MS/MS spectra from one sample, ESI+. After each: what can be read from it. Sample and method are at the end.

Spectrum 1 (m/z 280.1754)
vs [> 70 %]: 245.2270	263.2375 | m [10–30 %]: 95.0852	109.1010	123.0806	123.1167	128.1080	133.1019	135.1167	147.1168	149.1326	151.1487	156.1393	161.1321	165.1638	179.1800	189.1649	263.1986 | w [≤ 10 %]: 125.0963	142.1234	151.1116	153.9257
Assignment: Small ions: 151.1487 C11H19+, 142.1234 C8H16NO+. Retention time: 5.9 min.

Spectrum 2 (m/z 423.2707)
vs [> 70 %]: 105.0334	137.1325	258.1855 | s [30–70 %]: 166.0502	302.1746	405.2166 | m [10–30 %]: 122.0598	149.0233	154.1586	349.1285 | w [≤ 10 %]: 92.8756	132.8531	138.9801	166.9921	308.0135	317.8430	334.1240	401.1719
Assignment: Small ions: 154.1586 C10H20N+, 137.1325 C10H17+, 122.0598 C7H8NO+. Retention time: 4.5 min.

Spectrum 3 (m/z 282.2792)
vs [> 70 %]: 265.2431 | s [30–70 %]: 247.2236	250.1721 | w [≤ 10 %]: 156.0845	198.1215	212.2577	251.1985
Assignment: Best ion formula, uncertain: C18H36NO+. Much of the strong signal is not assigned to this ion. Retention time: 5.7 min.

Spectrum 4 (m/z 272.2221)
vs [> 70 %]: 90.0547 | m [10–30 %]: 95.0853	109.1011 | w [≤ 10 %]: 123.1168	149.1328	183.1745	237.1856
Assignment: [M+H]+ of C15H29NO3; probably 2-(dodecanoylamino)propanoic acid, CCCCCCCCCCCC(=O)NC(C)C(=O)O or a near isomer. Likely class: Carboxylic acids and derivatives. Retention time: 5.8 min.
Chance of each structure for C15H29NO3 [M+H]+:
2-(dodecanoylamino)propanoic acid, CCCCCCCCCCCC(=O)NC(C)C(=O)O 0.20
N-Dodecanoyl-N-methylglycine, CCCCCCCCCCCC(=O)N(C)CC(=O)O 0.17
none of these 0.63

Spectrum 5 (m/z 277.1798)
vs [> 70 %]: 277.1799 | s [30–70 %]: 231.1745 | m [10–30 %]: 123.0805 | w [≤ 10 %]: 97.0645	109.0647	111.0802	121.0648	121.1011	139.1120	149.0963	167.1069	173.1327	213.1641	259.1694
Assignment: Neutral losses: CH2O2 to 231.1745, CH2O2 + H2O to 213.1641. Tentatively 13-Keto-8(14)-Podocarpen-18-oic acid, CC1(C(=O)O)CCCC2(C)C3CCC(=O)C=C3CCC12 (C17H24O3, [M+H]+). Retention time: 4.6 min.
Chance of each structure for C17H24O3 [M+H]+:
13-Keto-8(14)-Podocarpen-18-oic acid, CC1(C(=O)O)CCCC2(C)C3CCC(=O)C=C3CCC12 0.59
CC1(C(=O)O)CCC2C(CCC3=CC(=O)CCC32C)C1 0.04
CC(C)=C1CC(C)(C(=O)O)C23CCCC12CC(=O)CC3 0.03
none of these 0.34

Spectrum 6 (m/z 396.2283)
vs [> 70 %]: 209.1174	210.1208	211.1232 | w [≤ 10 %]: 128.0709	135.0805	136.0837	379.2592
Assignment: Small ions: 135.0805 C9H11O+, 128.0709 C6H10NO2+. Retention time: 5.0 min.

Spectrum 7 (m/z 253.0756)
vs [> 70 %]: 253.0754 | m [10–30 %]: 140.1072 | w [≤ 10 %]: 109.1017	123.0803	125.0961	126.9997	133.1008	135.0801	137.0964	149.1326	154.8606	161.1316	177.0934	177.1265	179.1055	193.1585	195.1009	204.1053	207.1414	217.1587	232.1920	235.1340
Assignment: Small ions: 137.0964 C9H13O+, 125.0961 C8H13O+, 123.0803 C8H11O+, 109.1017 C8H13+. Retention time: 5.4 min.

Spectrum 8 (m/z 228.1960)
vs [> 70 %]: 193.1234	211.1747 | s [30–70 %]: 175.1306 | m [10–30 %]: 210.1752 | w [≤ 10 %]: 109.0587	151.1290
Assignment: Best ion formula, uncertain: C13H26NO2+. Much of the strong signal is not assigned to this ion. Retention time: 5.7 min.

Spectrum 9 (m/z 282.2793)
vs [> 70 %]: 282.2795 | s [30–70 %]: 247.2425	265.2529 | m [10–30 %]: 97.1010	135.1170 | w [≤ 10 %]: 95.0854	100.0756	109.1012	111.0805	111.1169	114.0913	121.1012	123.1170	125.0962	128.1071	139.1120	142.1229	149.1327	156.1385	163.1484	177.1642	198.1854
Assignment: Neutral losses: NH3 to 265.2529, H2O + NH3 to 247.2425. Tentatively the lipid FA 18:1 amide (C18H35NO, [M+H]+). Retention time: 4.6 min.

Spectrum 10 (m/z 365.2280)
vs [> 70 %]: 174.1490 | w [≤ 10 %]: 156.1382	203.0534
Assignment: Small ions: 174.1490 C9H20NO2+. Candidate ion formulas, none certain: C16H33N2O7+ (score 0.69, explains 66%). Retention time: 4.4 min.

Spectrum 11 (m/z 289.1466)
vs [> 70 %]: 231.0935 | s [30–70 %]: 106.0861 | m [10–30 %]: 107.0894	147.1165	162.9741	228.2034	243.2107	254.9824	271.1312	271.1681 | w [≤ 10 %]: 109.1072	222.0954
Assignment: Small ions: 147.1165 C11H15+, 106.0861 C4H12NO2+. Retention time: 5.4 min.

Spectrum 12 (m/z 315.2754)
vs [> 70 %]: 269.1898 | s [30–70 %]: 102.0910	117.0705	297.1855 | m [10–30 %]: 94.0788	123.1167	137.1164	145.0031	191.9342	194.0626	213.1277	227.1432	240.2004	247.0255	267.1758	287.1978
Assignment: Small ions: 123.1167 C9H15+. Retention time: 4.8 min.

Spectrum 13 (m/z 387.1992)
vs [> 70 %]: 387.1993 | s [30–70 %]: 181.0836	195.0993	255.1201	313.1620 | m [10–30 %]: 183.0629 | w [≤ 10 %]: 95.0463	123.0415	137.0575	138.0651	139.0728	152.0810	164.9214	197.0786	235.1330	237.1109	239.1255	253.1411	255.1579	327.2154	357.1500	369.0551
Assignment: Ion C17H32NaO8+, likely [M+Na]+ of C17H32O8; structure open. Retention time: 4.3 min.

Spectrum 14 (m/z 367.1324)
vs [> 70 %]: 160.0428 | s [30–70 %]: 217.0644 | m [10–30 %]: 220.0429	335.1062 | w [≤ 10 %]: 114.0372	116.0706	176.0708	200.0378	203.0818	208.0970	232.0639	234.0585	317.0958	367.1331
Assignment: Neutral losses: CH4O to 335.1062. Likely COC(=O)C(NC(=O)Cc1ccccc1)C1NC(C(=O)O)C(C)(C)S1 (C17H22N2O5S, [M+H]+). Retention time: 3.8 min.
Chance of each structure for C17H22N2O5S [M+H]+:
COC(=O)C(NC(=O)Cc1ccccc1)C1NC(C(=O)O)C(C)(C)S1 0.72
none of these 0.28

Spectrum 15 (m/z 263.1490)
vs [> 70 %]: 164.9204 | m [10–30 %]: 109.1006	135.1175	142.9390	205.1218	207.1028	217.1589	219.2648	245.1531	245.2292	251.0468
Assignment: Small ions: 135.1175 C10H15+, 109.1006 C8H13+. Retention time: 5.5 min.

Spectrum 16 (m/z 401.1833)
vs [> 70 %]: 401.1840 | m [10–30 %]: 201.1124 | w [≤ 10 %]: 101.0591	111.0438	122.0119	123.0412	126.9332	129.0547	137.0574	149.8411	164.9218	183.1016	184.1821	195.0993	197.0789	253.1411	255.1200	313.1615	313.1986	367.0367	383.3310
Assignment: Small ions: 129.0547 C6H9O3+, 111.0438 C6H7O2+. Retention time: 5.0 min.

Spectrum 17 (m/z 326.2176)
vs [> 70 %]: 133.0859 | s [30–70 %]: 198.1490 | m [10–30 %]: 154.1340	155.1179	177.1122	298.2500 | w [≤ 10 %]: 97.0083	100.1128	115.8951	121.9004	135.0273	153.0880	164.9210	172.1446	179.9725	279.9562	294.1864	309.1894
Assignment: Ion formula C14H32NO7+; adduct and structure open. A better scan would help confirm this. Retention time: 4.1 min.

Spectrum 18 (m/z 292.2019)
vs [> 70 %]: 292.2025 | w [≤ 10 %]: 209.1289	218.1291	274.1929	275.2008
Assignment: Ion C16H26N3O2+, likely [M+H]+ of C16H25N3O2; structure open. Retention time: 5.4 min.

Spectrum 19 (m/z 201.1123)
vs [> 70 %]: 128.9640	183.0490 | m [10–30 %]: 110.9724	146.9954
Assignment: Ion formula C10H17O4+; adduct and structure open. A better scan would help confirm this. Much of the strong signal is not assigned to this ion. Retention time: 5.7 min.

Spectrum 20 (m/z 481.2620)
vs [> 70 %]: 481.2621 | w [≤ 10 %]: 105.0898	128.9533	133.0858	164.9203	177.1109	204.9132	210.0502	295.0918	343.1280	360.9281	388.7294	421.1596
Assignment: Best ion formula, uncertain: C20H42NaO11+. This ion alone may not settle the call. Retention time: 4.0 min.

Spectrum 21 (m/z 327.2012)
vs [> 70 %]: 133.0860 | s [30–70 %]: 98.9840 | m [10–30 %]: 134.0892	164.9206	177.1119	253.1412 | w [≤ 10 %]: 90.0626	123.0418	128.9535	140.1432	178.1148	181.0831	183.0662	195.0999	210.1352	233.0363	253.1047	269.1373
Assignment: Likely heptaethylene glycol, OCCOCCOCCOCCOCCOCCOCCO (C14H30O8, [M+H]+). Likely class: Organooxygen compounds. Retention time: 4.0 min.
Chance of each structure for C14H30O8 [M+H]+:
heptaethylene glycol, OCCOCCOCCOCCOCCOCCOCCO 0.79
none of these 0.21

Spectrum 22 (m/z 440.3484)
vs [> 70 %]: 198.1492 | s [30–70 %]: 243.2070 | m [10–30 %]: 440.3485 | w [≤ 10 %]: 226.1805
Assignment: Best ion formula, uncertain: C24H46N3O4+. Retention time: 5.2 min.

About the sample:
Organism or sample type: Homo sapiens
MS platform: LTQ Orbitrap Velos
Study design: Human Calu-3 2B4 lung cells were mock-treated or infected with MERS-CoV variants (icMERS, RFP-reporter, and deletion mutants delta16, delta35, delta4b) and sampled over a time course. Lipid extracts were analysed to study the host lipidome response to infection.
Sample: time: 12 hours; material: Calu-3 2B4 cells; method: lipidomics, positive mode; treatment: icMERS-CoV infection
Study: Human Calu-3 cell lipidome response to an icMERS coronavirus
